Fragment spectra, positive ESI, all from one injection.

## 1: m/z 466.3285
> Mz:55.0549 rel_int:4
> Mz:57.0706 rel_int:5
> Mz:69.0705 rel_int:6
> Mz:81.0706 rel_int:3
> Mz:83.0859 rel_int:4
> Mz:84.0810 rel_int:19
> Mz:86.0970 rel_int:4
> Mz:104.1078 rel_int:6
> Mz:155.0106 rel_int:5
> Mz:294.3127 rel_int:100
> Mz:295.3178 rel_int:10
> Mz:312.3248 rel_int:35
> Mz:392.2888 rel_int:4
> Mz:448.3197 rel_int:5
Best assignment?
The ion is C23H49NO6P+.

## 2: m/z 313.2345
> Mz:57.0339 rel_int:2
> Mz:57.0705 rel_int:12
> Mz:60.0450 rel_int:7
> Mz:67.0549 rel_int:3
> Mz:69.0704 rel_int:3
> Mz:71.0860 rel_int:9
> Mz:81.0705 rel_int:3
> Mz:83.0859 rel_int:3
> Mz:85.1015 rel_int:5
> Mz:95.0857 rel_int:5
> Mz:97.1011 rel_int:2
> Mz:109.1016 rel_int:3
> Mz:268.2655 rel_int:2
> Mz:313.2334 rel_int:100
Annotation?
Fragments with one fitting formula: 109.1016 C8H13+, 97.1011 C7H13+, 95.0857 C7H11+, 85.1015 C6H13+, 83.0859 C6H11+, 81.0705 C6H9+, 71.0860 C5H11+, 69.0704 C5H9+, 67.0549 C5H7+, 60.0450 C2H6NO+, 57.0705 C4H9+, 57.0339 C3H5O+. No formula scored well. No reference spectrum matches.

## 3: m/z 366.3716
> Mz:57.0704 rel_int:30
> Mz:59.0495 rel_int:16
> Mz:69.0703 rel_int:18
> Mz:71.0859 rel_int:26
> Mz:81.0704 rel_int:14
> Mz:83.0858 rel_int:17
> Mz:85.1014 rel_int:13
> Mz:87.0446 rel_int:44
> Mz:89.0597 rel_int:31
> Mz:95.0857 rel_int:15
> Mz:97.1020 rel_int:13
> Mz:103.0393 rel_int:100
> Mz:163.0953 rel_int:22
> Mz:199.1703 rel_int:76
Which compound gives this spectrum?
Fragments with one fitting formula: 103.0393 C4H7O3+, 97.1020 C7H13+, 95.0857 C7H11+, 89.0597 C4H9O2+, 87.0446 C4H7O2+, 85.1014 C6H13+, 83.0858 C6H11+, 81.0704 C6H9+, 71.0859 C5H11+, 69.0703 C5H9+, 59.0495 C3H7O+, 57.0704 C4H9+. Often a marker: 89.0597 (polyethylene glycol unit); isomers are possible. No formula scored well. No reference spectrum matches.

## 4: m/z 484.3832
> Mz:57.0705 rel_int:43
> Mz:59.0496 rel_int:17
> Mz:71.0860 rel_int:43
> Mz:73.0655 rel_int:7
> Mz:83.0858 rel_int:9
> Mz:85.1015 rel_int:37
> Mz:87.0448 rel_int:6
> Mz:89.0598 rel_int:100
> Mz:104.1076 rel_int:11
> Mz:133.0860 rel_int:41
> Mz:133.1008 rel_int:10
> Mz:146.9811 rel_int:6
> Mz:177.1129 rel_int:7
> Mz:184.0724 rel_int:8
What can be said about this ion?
Tentatively CCCCCCCCCCOCCOCCOCCOCCOCCOCCOCCO or a related isomer (C24H50O8, [M+NH4]+). Class: Organooxygen compounds. Estimated probability 0.64.
Fragment ions: m/z 57.0705 C4H9+; m/z 59.0496 C3H7O+; m/z 71.0860 C5H11+; m/z 73.0655 C4H9O+; m/z 83.0858 C6H11+; m/z 85.1015 C6H13+; m/z 87.0448 C4H7O2+; m/z 89.0598 C4H9O2+; m/z 133.0860 C6H13O3+; m/z 133.1008 C10H13+; m/z 177.1129 C8H17O4+
Ranked candidates for C24H50O8 [M+NH4]+: CCCCCCCCCCOCCOCCOCCOCCOCCOCCOCCO (0.64); CC(C)CCCCCCCOCCOCCOCCOCCOCCOCCOCCO (0.03); not listed (0.33)

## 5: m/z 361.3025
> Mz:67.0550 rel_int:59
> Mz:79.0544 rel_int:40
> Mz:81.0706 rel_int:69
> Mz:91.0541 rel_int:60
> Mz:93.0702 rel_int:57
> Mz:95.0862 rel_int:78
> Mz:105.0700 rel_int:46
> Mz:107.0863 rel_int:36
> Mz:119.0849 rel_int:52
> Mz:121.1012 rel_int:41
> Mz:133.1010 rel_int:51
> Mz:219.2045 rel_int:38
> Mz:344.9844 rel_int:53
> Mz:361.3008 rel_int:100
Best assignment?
Fragments with one fitting formula: 121.1012 C9H13+, 107.0863 C8H11+, 105.0700 C8H9+, 95.0862 C7H11+, 93.0702 C7H9+, 91.0541 C7H7+, 81.0706 C6H9+, 79.0544 C6H7+, 67.0550 C5H7+. Often a marker: 91.0541 (benzyl or tropylium); isomers are possible. No formula scored well. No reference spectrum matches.

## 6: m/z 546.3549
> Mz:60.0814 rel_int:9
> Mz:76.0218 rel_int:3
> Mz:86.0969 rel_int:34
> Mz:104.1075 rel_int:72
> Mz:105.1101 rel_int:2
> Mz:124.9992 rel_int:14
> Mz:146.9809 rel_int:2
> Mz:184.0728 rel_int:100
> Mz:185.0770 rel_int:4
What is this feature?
Tentatively the lipid LPC 20:3 (C28H52NO7P, [M+H]+). Estimated probability 0.63.
Fragment ions: m/z 60.0814 C3H10N+; m/z 86.0969 C5H12N+; m/z 104.1075 C5H14NO+; m/z 184.0728 C9H12O4+•

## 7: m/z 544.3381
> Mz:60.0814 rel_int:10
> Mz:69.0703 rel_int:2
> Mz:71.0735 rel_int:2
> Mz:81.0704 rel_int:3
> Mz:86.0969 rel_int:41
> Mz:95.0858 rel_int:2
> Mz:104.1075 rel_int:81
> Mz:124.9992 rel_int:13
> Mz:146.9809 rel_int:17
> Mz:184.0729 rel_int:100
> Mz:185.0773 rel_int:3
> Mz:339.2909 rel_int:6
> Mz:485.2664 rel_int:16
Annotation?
Tentative composition C26H52NNaO7P+. Class: Glycerophospholipids. Estimated probability 0.81.
Fragment ions: m/z 60.0814 C3H10N+; m/z 86.0969 C5H12N+; m/z 104.1075 C5H14NO+; m/z 184.0729 C9H12O4+•; m/z 339.2909 C21H39O3+; m/z 485.2664 C23H43NaO7P+

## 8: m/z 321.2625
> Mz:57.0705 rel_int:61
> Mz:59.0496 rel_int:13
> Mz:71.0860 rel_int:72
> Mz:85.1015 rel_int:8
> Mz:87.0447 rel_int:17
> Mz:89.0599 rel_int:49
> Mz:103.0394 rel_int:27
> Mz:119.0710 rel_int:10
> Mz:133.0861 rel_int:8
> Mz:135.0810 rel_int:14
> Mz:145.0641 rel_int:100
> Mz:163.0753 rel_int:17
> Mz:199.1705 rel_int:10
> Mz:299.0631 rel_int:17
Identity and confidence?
Likely formula C17H36O5 ([M+H]+, ion C17H37O5+). This scan alone may not settle the call. Estimated probability 0.88.
Fragment ions: m/z 57.0705 C4H9+; m/z 59.0496 C3H7O+; m/z 71.0860 C5H11+; m/z 85.1015 C6H13+; m/z 87.0447 C4H7O2+; m/z 103.0394 C4H7O3+; m/z 119.0710 C5H11O3+; m/z 135.0810 C9H11O+
Ranked candidates for C17H36O5 [M+H]+: 2-[2-[2-(2-nonoxyethoxy)ethoxy]ethoxy]ethanol, CCCCCCCCCOCCOCCOCCOCCO (0.27); 2-[2-[2-[2-(3-methyloctoxy)ethoxy]ethoxy]ethoxy]ethanol, CCCCCC(C)CCOCCOCCOCCOCCO (0.04); 2-[2-[2-[2-(2-methyloctoxy)ethoxy]ethoxy]ethoxy]ethanol, CCCCCCC(C)COCCOCCOCCOCCO (0.03); 2-[2-[2-[2-(7-methyloctoxy)ethoxy]ethoxy]ethoxy]ethanol, CC(C)CCCCCCOCCOCCOCCOCCO (0.03); not listed (0.63)

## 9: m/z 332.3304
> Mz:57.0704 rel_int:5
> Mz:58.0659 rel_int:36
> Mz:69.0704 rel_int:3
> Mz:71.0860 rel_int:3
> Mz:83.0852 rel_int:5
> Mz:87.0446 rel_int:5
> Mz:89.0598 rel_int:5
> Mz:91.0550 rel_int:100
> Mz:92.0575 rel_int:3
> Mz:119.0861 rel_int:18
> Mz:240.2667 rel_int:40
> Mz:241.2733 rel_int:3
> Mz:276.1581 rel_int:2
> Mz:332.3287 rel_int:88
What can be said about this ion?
Fragments with one fitting formula: 119.0861 C9H11+, 91.0550 C7H7+, 58.0659 C3H8N+. Often a marker: 91.0550 (benzyl or tropylium); isomers are possible. No formula scored well. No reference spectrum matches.

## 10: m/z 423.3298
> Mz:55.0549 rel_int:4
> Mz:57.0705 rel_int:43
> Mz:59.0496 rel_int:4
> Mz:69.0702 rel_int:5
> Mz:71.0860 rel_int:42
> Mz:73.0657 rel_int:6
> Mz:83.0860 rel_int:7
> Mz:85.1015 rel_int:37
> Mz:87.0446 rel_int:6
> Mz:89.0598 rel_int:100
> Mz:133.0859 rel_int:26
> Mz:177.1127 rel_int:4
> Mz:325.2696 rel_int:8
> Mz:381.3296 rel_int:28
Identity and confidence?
Tentatively CCCCCCCCCCOCCOCCOCCOCCOCCOCCO or a related isomer (C22H46O7, [M+H]+). Estimated probability 0.57.
Fragment ions: m/z 57.0705 C4H9+; m/z 59.0496 C3H7O+; m/z 69.0702 C5H9+; m/z 71.0860 C5H11+; m/z 73.0657 C4H9O+; m/z 83.0860 C6H11+; m/z 85.1015 C6H13+; m/z 87.0446 C4H7O2+; m/z 89.0598 C4H9O2+; m/z 133.0859 C6H13O3+
Ranked candidates for C22H46O7 [M+H]+: CCCCCCCCCCOCCOCCOCCOCCOCCOCCO (0.57); not listed (0.43)

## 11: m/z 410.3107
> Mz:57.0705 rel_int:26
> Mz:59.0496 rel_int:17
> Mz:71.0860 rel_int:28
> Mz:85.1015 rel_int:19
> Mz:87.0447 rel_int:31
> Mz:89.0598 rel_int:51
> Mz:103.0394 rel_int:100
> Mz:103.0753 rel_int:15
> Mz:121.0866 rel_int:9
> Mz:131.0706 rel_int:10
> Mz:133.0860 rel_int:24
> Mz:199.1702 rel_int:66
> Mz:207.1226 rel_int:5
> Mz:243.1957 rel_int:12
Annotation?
Tentatively 2-[2-[2-[2-(2-decoxyethoxy)ethoxy]ethoxy]ethoxy]acetic acid, CCCCCCCCCCOCCOCCOCCOCCOCC(=O)O or a related isomer (C20H40O7, [M+NH4]+). Class: Carboxylic acids and derivatives. Estimated probability 0.55.
Fragment ions: m/z 57.0705 C4H9+; m/z 59.0496 C3H7O+; m/z 71.0860 C5H11+; m/z 85.1015 C6H13+; m/z 87.0447 C4H7O2+; m/z 89.0598 C4H9O2+; m/z 103.0394 C4H7O3+; m/z 103.0753 C5H11O2+; m/z 121.0866 C5H13O3+; m/z 131.0706 C6H11O3+; m/z 133.0860 C6H13O3+; m/z 199.1702 C12H23O2+; m/z 207.1226 C9H19O5+
Ranked candidates for C20H40O7 [M+NH4]+: 2-[2-[2-[2-(2-decoxyethoxy)ethoxy]ethoxy]ethoxy]acetic acid, CCCCCCCCCCOCCOCCOCCOCCOCC(=O)O (0.55); not listed (0.45)

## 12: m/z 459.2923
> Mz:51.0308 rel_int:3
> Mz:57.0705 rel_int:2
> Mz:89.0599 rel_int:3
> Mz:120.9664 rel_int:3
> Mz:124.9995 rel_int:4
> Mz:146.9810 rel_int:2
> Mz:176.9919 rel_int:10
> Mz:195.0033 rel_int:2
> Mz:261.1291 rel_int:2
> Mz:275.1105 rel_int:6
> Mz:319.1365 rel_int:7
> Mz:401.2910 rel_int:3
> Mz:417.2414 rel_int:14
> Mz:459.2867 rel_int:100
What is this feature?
Fragments with one fitting formula: 89.0599 C4H9O2+, 57.0705 C4H9+. Often a marker: 89.0599 (polyethylene glycol unit); isomers are possible. No formula scored well. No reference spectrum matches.

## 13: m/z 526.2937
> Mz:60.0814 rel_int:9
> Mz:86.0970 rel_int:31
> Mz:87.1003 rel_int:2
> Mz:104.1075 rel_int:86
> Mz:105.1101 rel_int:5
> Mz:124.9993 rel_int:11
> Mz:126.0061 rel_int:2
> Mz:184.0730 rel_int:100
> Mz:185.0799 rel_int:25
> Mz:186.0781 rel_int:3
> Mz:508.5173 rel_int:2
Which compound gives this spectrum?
Fragments with one fitting formula: 104.1075 C5H14NO+, 86.0970 C5H12N+, 60.0814 C3H10N+. Often a marker: 104.1075 (choline); isomers are possible. No formula scored well. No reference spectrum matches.

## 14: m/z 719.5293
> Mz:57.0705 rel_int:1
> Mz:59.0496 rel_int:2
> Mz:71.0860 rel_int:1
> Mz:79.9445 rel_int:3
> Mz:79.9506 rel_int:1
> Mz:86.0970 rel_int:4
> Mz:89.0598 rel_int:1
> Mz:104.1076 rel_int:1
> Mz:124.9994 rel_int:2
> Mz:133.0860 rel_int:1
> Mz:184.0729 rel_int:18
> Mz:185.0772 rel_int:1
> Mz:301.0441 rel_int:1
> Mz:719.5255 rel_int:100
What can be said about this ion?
Fragments with one fitting formula: 104.1076 C5H14NO+, 89.0598 C4H9O2+, 86.0970 C5H12N+, 71.0860 C5H11+, 59.0496 C3H7O+, 57.0705 C4H9+. No formula scored well. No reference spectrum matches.

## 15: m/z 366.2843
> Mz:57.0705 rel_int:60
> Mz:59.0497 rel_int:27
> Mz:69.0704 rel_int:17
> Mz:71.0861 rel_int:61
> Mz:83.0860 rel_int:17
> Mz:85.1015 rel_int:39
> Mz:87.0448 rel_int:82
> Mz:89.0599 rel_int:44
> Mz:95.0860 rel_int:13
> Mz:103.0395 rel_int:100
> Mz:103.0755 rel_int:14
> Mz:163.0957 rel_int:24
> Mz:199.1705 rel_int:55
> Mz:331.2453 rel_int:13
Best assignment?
Likely formula C18H36O6 ([M+NH4]+, ion C18H40NO6+). Estimated probability 0.83.
Fragment ions: m/z 57.0705 C4H9+; m/z 59.0497 C3H7O+; m/z 69.0704 C5H9+; m/z 71.0861 C5H11+; m/z 83.0860 C6H11+; m/z 85.1015 C6H13+; m/z 87.0448 C4H7O2+; m/z 89.0599 C4H9O2+; m/z 95.0860 C7H11+; m/z 103.0395 C4H7O3+; m/z 103.0755 C5H11O2+; m/z 199.1705 C12H23O2+

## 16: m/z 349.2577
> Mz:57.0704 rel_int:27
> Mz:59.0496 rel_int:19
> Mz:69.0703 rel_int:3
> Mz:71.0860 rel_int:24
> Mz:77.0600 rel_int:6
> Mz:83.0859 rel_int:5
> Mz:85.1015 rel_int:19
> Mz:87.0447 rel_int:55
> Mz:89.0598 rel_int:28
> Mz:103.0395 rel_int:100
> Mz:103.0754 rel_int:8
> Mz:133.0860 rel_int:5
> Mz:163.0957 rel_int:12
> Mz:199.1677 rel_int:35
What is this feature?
Likely formula C18H36O6 ([M+H]+, ion C18H37O6+). Estimated probability 0.76.
Fragment ions: m/z 57.0704 C4H9+; m/z 59.0496 C3H7O+; m/z 71.0860 C5H11+; m/z 77.0600 C3H9O2+; m/z 83.0859 C6H11+; m/z 85.1015 C6H13+; m/z 87.0447 C4H7O2+; m/z 89.0598 C4H9O2+; m/z 103.0395 C4H7O3+; m/z 103.0754 C5H11O2+; m/z 133.0860 C6H13O3+

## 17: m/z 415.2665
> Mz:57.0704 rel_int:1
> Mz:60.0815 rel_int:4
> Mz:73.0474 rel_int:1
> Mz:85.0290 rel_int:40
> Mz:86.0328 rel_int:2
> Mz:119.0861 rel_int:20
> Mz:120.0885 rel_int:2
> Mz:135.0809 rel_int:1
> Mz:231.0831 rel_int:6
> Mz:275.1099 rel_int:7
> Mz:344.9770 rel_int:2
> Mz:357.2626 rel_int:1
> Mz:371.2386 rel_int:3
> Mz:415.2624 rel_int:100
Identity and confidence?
Fragments with one fitting formula: 119.0861 C9H11+, 85.0290 C4H5O2+, 60.0815 C3H10N+. Often a marker: 85.0290 (the acylcarnitine marker); isomers are possible. No formula scored well. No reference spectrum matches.

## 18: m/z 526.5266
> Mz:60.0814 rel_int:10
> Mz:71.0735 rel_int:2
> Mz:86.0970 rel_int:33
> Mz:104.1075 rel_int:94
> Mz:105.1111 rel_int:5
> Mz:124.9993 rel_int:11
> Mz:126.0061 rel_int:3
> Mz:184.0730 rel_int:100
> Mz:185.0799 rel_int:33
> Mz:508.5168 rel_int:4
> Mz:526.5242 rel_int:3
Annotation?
Fragments with one fitting formula: 104.1075 C5H14NO+, 86.0970 C5H12N+, 60.0814 C3H10N+. Often a marker: 104.1075 (choline); isomers are possible. No formula scored well. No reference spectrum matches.

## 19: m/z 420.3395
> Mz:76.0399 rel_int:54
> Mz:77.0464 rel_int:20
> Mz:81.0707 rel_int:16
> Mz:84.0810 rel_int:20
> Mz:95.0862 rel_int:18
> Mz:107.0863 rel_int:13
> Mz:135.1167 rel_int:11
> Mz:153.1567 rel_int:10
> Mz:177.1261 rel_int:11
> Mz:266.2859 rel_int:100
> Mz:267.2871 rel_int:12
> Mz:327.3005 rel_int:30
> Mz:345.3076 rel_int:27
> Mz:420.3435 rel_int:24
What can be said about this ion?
Fragments with one fitting formula: 107.0863 C8H11+, 95.0862 C7H11+, 84.0810 C5H10N+, 81.0707 C6H9+, 76.0399 C2H6NO2+. Often a marker: 84.0810 (lysine or pipecolate immonium); isomers are possible. No formula scored well. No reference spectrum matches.

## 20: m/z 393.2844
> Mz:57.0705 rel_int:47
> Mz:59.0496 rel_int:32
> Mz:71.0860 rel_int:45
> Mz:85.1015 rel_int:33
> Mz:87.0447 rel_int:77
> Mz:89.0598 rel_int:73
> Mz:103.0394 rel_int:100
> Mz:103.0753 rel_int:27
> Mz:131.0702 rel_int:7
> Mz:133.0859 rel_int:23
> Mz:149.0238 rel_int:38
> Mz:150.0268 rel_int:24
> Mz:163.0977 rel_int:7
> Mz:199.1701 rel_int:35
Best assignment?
Tentatively 2-[2-[2-[2-(2-decoxyethoxy)ethoxy]ethoxy]ethoxy]acetic acid, CCCCCCCCCCOCCOCCOCCOCCOCC(=O)O or a related isomer (C20H40O7, [M+H]+). Estimated probability 0.63.
Fragment ions: m/z 57.0705 C4H9+; m/z 59.0496 C3H7O+; m/z 71.0860 C5H11+; m/z 85.1015 C6H13+; m/z 87.0447 C4H7O2+; m/z 89.0598 C4H9O2+; m/z 103.0394 C4H7O3+; m/z 103.0753 C5H11O2+; m/z 131.0702 C6H11O3+; m/z 133.0859 C6H13O3+; m/z 163.0977 C7H15O4+; m/z 199.1701 C12H23O2+
Ranked candidates for C20H40O7 [M+H]+: 2-[2-[2-[2-(2-decoxyethoxy)ethoxy]ethoxy]ethoxy]acetic acid, CCCCCCCCCCOCCOCCOCCOCCOCC(=O)O (0.63); not listed (0.37)

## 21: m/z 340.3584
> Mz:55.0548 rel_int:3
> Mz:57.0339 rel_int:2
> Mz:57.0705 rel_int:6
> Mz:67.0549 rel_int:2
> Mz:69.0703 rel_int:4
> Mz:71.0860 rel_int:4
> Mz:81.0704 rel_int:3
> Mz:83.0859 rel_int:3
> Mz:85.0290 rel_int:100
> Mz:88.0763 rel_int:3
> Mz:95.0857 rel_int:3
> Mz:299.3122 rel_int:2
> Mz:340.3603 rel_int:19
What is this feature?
Fragments with one fitting formula: 85.0290 C4H5O2+, 57.0705 C4H9+. No formula scored well. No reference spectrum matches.

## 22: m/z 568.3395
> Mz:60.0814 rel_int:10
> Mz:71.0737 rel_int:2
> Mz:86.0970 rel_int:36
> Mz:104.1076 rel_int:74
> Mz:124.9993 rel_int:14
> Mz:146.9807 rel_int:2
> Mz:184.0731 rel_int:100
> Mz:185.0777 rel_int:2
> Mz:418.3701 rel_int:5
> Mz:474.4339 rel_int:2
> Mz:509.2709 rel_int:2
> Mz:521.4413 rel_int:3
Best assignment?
Tentatively the lipid LPC 22:6 (C30H50NO7P, [M+H]+). Estimated probability 0.55.
Fragment ions: m/z 60.0814 C3H10N+; m/z 86.0970 C5H12N+; m/z 104.1076 C5H14NO+; m/z 124.9993 C2H6O4P+; m/z 184.0731 C5H15NO4P+; m/z 418.3701 C27H48NO2+

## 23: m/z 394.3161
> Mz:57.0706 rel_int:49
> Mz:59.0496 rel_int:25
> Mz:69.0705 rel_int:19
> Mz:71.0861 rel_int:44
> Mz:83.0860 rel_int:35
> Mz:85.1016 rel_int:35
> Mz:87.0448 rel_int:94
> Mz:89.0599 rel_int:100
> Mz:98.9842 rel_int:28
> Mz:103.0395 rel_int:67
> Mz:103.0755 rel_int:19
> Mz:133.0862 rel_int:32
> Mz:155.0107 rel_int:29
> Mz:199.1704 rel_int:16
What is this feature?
Tentative formulas, best first: C20H44NO6+ (score 0.81, explains 84%). The first would be C20H40O6 as [M+NH4]+. Assuming C20H44NO6+: assigned ions: 199.1704 C12H23O2+, 133.0862 C6H13O3+, 103.0755 C5H11O2+, 103.0395 C4H7O3+, 89.0599 C4H9O2+, 87.0448 C4H7O2+, 85.1016 C6H13+, 83.0860 C6H11+, 71.0861 C5H11+, 69.0705 C5H9+, 59.0496 C3H7O+, 57.0706 C4H9+. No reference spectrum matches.

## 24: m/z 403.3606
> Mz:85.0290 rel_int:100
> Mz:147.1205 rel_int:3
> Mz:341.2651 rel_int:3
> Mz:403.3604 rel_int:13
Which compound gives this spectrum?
Fragments with one fitting formula: 85.0290 C4H5O2+. Tentative formulas, best first: C24H51O2S+ (score 0.09, explains 86%). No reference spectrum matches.

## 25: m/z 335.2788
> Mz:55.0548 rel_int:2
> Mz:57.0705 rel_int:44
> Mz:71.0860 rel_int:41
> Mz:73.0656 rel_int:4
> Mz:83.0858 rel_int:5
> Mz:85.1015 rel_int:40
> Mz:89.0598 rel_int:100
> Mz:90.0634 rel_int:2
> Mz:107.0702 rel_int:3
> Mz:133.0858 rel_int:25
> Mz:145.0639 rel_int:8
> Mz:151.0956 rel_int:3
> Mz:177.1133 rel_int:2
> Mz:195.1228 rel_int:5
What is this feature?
Tentatively 2-[2-[2-(2-decoxyethoxy)ethoxy]ethoxy]ethanol, CCCCCCCCCCOCCOCCOCCOCCO or a related isomer (C18H38O5, [M+H]+). Class: Organooxygen compounds. Estimated probability 0.70.
Fragment ions: m/z 57.0705 C4H9+; m/z 71.0860 C5H11+; m/z 83.0858 C6H11+; m/z 85.1015 C6H13+; m/z 195.1228 C8H19O5+
Ranked candidates for C18H38O5 [M+H]+: 2-[2-[2-(2-decoxyethoxy)ethoxy]ethoxy]ethanol, CCCCCCCCCCOCCOCCOCCOCCO (0.70); not listed (0.30)

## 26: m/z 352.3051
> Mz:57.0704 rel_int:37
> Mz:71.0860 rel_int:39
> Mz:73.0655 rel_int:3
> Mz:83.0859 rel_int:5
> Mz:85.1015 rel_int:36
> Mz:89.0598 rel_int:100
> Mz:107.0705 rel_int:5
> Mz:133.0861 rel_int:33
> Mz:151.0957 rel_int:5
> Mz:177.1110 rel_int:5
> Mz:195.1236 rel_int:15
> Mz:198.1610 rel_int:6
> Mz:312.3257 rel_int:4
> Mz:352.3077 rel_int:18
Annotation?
Tentatively 2-[2-[2-(2-decoxyethoxy)ethoxy]ethoxy]ethanol, CCCCCCCCCCOCCOCCOCCOCCO or a related isomer (C18H38O5, [M+NH4]+). Class: Organooxygen compounds. Estimated probability 0.58.
Fragment ions: m/z 57.0704 C4H9+; m/z 71.0860 C5H11+; m/z 83.0859 C6H11+; m/z 85.1015 C6H13+; m/z 107.0705 C4H11O3+; m/z 195.1236 C8H19O5+; m/z 352.3077 C18H42NO5+ precursor
Ranked candidates for C18H38O5 [M+NH4]+: 2-[2-[2-(2-decoxyethoxy)ethoxy]ethoxy]ethanol, CCCCCCCCCCOCCOCCOCCOCCO (0.58); 2-[2-[2-[2-(8-methylnonoxy)ethoxy]ethoxy]ethoxy]ethanol, CC(C)CCCCCCCOCCOCCOCCOCCO (0.08); not listed (0.34)

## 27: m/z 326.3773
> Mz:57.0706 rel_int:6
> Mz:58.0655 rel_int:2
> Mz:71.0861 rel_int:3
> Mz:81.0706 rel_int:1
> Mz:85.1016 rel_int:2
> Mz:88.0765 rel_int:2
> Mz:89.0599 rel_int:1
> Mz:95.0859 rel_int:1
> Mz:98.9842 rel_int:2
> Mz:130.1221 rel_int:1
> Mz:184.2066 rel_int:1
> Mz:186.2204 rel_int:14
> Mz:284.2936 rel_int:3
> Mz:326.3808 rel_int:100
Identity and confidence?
Tentative composition C22H48N+. This scan alone may not settle the call.

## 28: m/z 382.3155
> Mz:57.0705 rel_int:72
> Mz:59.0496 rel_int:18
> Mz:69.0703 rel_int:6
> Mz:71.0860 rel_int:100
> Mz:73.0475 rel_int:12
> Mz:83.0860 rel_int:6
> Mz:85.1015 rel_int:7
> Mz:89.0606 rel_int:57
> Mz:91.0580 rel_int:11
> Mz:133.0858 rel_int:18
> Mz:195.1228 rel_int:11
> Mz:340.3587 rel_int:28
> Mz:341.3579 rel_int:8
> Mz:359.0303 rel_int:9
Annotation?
Tentatively 3,6,9,12,15-Pentaoxatetracosan-1-ol, CCCCCCCCCOCCOCCOCCOCCOCCO or a related isomer (C19H40O6, [M+NH4]+). Class: Organooxygen compounds. Estimated probability 0.51.
Fragment ions: m/z 57.0705 C4H9+; m/z 59.0496 C3H7O+; m/z 69.0703 C5H9+; m/z 71.0860 C5H11+; m/z 83.0860 C6H11+; m/z 85.1015 C6H13+; m/z 89.0606 C4H9O2+; m/z 133.0858 C6H13O3+; m/z 195.1228 C8H19O5+

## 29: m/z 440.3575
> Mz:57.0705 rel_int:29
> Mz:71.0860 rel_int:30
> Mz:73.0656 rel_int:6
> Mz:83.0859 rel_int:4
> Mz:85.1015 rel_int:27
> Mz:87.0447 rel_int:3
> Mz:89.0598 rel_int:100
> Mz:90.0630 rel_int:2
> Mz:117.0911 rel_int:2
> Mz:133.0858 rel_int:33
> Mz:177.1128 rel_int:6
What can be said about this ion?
Tentatively CCCCCCCCCCOCCOCCOCCOCCOCCOCCO or a related isomer (C22H46O7, [M+NH4]+). Class: Organooxygen compounds. Estimated probability 0.63.
Fragment ions: m/z 57.0705 C4H9+; m/z 71.0860 C5H11+; m/z 73.0656 C4H9O+; m/z 85.1015 C6H13+; m/z 89.0598 C4H9O2+; m/z 133.0858 C6H13O3+; m/z 177.1128 C8H17O4+
Ranked candidates for C22H46O7 [M+NH4]+: CCCCCCCCCCOCCOCCOCCOCCOCCOCCO (0.63); CC(C)CCCCCCCOCCOCCOCCOCCOCCOCCO (0.06); not listed (0.31)

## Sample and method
Species named by the depositors: Rattus norvegicus
Mass spectrometer: Thermo Q Exactive HF-X Orbitrap
Method: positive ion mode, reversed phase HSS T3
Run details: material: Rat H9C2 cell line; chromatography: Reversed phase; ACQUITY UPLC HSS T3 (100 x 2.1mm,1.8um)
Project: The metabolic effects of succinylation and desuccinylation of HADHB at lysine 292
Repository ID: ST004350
